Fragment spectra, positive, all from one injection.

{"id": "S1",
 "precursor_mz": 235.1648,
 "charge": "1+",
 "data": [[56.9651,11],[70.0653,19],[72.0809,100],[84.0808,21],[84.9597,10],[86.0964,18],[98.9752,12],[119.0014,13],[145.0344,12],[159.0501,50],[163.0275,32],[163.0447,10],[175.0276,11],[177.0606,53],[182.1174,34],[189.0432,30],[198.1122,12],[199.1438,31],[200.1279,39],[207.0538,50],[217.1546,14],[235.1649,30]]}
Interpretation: Ion formula probably C10H23N2O4+. Observed at 21 s.

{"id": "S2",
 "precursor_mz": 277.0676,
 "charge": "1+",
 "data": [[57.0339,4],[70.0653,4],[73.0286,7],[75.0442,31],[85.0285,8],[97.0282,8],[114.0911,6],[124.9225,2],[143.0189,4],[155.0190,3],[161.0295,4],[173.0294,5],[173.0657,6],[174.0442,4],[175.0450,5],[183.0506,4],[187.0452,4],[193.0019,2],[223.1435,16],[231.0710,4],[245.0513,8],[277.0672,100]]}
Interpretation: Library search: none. No confident formula. By mass alone: 114.0911 C6H12NO+, 97.0282 C5H5O2+, 85.0285 C4H5O2+, 75.0442 C3H7O2+, 73.0286 C3H5O2+, 70.0653 C4H8N+, 57.0339 C3H5O+. Observed at 18 s.

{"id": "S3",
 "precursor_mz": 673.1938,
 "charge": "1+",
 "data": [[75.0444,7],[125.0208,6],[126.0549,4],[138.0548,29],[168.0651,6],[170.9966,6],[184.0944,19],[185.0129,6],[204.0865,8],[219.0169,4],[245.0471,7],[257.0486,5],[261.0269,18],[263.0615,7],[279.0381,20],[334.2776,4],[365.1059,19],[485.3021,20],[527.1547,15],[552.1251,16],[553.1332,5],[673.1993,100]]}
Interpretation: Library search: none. No confident formula. By mass alone: 168.0651 C8H10NO3+, 138.0548 C7H8NO2+, 126.0549 C6H8NO2+, 75.0444 C3H7O2+. Observed at 19 s.

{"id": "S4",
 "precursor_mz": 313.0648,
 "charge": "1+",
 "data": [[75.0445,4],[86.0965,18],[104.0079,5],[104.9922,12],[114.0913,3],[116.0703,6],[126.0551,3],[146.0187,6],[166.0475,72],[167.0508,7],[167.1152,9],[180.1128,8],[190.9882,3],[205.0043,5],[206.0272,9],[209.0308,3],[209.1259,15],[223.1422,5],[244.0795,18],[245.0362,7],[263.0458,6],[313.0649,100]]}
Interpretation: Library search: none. No confident formula. By mass alone: 116.0703 C5H10NO2+, 86.0965 C5H12N+, 75.0445 C3H7O2+. Often a marker: 86.0965 (leucine or isoleucine immonium); isomers are possible. Observed at 18 s.

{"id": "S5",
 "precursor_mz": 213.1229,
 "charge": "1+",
 "data": [[70.0653,100,"C4H8N+"],[116.0704,27,"C5H10NO2+"],[173.0657,3],[191.0762,2],[213.1232,29,"C10H17N2O3+ precursor"]]}
Interpretation: [M+H]+ of C10H16N2O3; probably Pro-Pro, O=C(O)C1CCCN1C(=O)C1CCCN1 or a near isomer. Class: Carboxylic acids and derivatives. (p = 0.74). Observed at 22 s.
Structure candidates for C10H16N2O3 [M+H]+, most likely first: Pro-Pro, O=C(O)C1CCCN1C(=O)C1CCCN1, p=74%; other, p=26%

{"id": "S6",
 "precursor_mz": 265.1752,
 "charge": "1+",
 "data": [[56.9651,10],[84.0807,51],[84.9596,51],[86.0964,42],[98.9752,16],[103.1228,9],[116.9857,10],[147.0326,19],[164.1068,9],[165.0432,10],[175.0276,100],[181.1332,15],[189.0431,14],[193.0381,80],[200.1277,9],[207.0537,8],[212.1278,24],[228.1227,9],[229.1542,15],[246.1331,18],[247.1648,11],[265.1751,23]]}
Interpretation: The ion is C11H25N2O5+. A better scan would help confirm this. Some main peaks are unassigned, so the spectrum may be mixed. Observed at 20 s.

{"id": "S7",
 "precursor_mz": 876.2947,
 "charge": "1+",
 "data": [[98.9353,6],[138.0549,24,"C7H8NO2+"],[164.9349,8],[185.0418,11,"C6H10NaO5+"],[203.0524,49,"C6H12NaO6+"],[204.0862,6,"C8H14NO5+"],[208.0575,40,"C8H11NNaO4+"],[226.0689,25,"C8H13NNaO5+"],[244.0786,8,"C8H15NNaO6+"],[320.7390,6],[365.1053,61,"C12H22NaO11+"],[388.1214,100,"C14H23NNaO10+"],[406.1292,41,"C23H20NO6+"],[511.1598,7],[534.1829,8,"C22H32NO14+"],[550.1741,37],[561.0984,6],[568.1845,28,"C20H35NNaO16+"],[657.2105,6],[730.2363,36,"C26H45NNaO21+"],[808.5233,7],[876.2886,39,"C32H55NNaO25+ precursor"]]}
Interpretation: Likely formula C32H55NO25 ([M+Na]+, ion C32H55NNaO25+). Class: Organooxygen compounds. (p = 0.97). Observed at 16 s.
Structure candidates for C32H55NO25 [M+Na]+, most likely first: Lacto-N-fucopentaose V, CC(=O)NC1C(OC2C(O)C(CO)OC(OC(C(O)CO)C(OC3OC(C)C(O)C(O)C3O)C(O)C=O)C2O)OC(CO)C(O)C1OC1OC(CO)C(O)C(O)C1O, p=20%; CC(=O)NC1C(OC2C(O)C(CO)OC(OC3C(CO)OC(O)C(O)C3OC3OC(C)C(O)C(O)C3O)C2O)OC(CO)C(O)C1OC1OC(CO)C(O)C(O)C1O, p=17%; CC(=O)NC1C(OC2C(O)C(CO)OC(OC3C(CO)OC(O)C(O)C3O)C2O)OC(CO)C(OC2OC(C)C(O)C(O)C2O)C1OC1OC(CO)C(O)C(O)C1O, p=11%; CC(=O)NC1C(OC2C(O)C(CO)OC(OC3C(CO)OC(OC4OC(C)C(O)C(O)C4O)C(O)C3O)C2O)OC(CO)C(O)C1OC1OC(CO)C(O)C(O)C1O, p=6%; other, p=46%

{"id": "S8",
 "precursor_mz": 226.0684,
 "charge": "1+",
 "data": [[72.0810,1,"C4H10N+"],[75.0441,1,"C3H7O2+"],[83.0104,3,"C2H4NaO2+"],[83.0605,1],[85.0284,2,"C4H5O2+"],[86.0964,1,"C5H12N+"],[87.0440,1,"C4H7O2+"],[90.9766,1],[91.0391,1,"C3H7O3+"],[95.0603,1],[103.0388,1],[104.9922,2],[120.9662,2],[148.0368,23,"C6H7NNaO2+"],[153.1022,6],[158.0127,1],[160.0455,1],[166.0476,2,"C6H9NNaO3+"],[167.0312,2,"C6H8NaO4+"],[185.0430,1],[208.0589,1,"C8H11NNaO4+"],[226.0686,100,"C8H13NNaO5+ precursor"]]}
Interpretation: Ion formula probably C8H13NNaO5+. (p = 0.80). Observed at 18 s.

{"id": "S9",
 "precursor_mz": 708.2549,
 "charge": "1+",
 "data": [[84.0444,9,"C4H6NO+"],[85.0285,2],[91.0390,2],[96.0443,2],[98.0600,4],[126.0549,44,"C6H8NO2+"],[138.0549,94,"C7H8NO2+"],[139.0579,3],[144.0654,16,"C6H10NO3+"],[168.0654,38,"C8H10NO3+"],[169.0686,2],[186.0760,36,"C8H12NO4+"],[204.0866,100,"C8H14NO5+"],[205.0898,5],[219.0713,3],[366.1393,35,"C14H24NO10+"],[367.1434,3]]}
Interpretation: Tentatively (a-mannosyl)2-b-mannosyl-N-acetylglucosamine, CC(=O)NC1C(O)OC(CO)C(OC2OC(CO)C(O)C(OC3OC(CO)C(O)C(OC4OC(CO)C(O)C(O)C4O)C3O)C2O)C1O or a related isomer (C26H45NO21, [M+H]+). Class: Organooxygen compounds. (p = 0.53). Observed at 16 s.

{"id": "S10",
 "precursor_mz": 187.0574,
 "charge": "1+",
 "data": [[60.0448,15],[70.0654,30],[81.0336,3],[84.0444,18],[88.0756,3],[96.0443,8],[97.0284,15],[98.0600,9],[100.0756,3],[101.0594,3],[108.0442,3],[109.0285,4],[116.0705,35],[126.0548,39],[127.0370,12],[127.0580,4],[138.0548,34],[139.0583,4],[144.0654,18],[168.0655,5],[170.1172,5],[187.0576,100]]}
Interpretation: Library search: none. No confident formula. Losses from the precursor: C2H4O2 to 127.0370. By mass alone: 108.0442 C6H6NO+, 101.0594 C5H9O2+, 96.0443 C5H6NO+, 84.0444 C4H6NO+. Often a marker: 84.0444 (glutamate or glutamine fragment); isomers are possible. Observed at 15 s.

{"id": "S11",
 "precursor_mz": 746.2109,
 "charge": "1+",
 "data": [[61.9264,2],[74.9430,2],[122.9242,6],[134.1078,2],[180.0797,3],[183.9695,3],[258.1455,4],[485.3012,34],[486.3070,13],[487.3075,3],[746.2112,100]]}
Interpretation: Ion formula probably C26H45KNO21+. This ion alone may not settle the call. Observed at 17 s.

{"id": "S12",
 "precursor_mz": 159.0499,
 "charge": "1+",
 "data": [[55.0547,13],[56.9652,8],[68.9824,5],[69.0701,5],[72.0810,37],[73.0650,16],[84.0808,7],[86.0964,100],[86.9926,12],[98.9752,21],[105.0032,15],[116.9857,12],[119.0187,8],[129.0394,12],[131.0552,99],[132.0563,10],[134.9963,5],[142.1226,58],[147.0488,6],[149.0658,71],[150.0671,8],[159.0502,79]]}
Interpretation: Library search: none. No confident formula. Losses from the precursor: CO to 131.0552, CH2O to 129.0394. Observed at 21 s.

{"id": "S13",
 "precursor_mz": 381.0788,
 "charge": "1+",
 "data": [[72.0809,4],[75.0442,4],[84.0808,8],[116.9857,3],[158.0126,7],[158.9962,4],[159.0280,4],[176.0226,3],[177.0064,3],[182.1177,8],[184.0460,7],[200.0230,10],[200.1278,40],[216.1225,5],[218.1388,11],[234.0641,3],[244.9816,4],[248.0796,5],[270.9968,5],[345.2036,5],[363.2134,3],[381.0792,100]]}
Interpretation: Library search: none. No confident formula. By mass alone: 84.0808 C5H10N+, 75.0442 C3H7O2+, 72.0809 C4H10N+. Often a marker: 84.0808 (lysine or pipecolate immonium); isomers are possible. Observed at 19 s.

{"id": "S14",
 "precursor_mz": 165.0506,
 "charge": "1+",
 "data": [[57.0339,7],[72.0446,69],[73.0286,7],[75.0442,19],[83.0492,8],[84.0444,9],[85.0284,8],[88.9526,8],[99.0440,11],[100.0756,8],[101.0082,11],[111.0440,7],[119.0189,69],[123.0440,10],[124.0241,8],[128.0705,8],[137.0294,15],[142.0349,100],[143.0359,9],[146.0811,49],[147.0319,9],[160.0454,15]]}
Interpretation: Probably not a sample metabolite as such: magnesium adduct ion, MgC6H9N2O2+. A better scan would help confirm this. (p = 0.92). Observed at 20 s.

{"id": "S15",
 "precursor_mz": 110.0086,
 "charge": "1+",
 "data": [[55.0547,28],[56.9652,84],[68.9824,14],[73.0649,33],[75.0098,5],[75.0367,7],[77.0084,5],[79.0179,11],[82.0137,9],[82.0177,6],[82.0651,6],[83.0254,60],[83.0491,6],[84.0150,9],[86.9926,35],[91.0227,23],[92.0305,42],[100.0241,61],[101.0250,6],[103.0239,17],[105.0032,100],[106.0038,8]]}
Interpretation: Probably not a sample metabolite as such: magnesium adduct ion, MgC3H4NO2+. (p = 0.82). Observed at 19 s.

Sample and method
Species: Homo sapiens
Mass spectrometer: Q Exactive
Study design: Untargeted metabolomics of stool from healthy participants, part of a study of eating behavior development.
Sample metadata: clinical group: healthy; material: stool; extract: ethanol-water (9:1); method: C18 RP-UHPLC, Q Exactive, positive mode
Dataset: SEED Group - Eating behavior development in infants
